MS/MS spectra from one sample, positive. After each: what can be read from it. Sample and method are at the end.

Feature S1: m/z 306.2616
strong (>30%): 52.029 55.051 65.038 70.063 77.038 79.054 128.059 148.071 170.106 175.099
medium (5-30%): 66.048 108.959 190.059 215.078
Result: Best ion formula, uncertain: C16H36NO4+. A better scan would help confirm this. Some main peaks are unassigned, so the spectrum may be mixed. Retention time: 1.5 min.

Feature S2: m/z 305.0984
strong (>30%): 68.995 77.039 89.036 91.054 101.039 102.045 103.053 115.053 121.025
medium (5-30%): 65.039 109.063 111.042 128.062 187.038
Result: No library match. Ranked ion formulas (unconfirmed): C14H18NaO6+ (92% of fragment height). Fragments with one fitting formula: 101.039 C8H5+, 91.054 C7H7+, 65.039 C5H5+. Possible markers: 91.054 (benzyl or tropylium). Retention time: 1.6 min.

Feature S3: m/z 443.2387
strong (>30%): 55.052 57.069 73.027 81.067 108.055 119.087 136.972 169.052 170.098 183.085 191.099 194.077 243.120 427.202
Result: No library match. Formula: undetermined. Fragments with one fitting formula: 73.027 C3H5O2+, 57.069 C4H9+, 55.052 C4H7+. Retention time: 2.3 min.

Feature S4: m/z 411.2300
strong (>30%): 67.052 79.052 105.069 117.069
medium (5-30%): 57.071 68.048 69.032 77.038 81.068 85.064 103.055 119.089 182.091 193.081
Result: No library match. Formula: undetermined. Fragments with one fitting formula: 57.071 C4H9+. Retention time: 2.4 min.

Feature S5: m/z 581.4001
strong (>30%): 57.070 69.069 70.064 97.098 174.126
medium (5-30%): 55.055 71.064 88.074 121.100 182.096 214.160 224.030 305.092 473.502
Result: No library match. Formula: undetermined. Fragments with one fitting formula: 88.074 C4H10NO+, 70.064 C4H8N+, 69.069 C5H9+, 57.070 C4H9+, 55.055 C4H7+. Possible markers: 70.064 (proline immonium). Retention time: 3.1 min.

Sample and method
Source: Antarctic bacteria
Instrument: Agilent QTOF
Study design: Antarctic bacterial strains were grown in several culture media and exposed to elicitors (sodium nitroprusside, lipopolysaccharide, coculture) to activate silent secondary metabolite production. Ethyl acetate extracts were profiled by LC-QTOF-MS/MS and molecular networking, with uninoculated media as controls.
Sample: medium: CGA
Project: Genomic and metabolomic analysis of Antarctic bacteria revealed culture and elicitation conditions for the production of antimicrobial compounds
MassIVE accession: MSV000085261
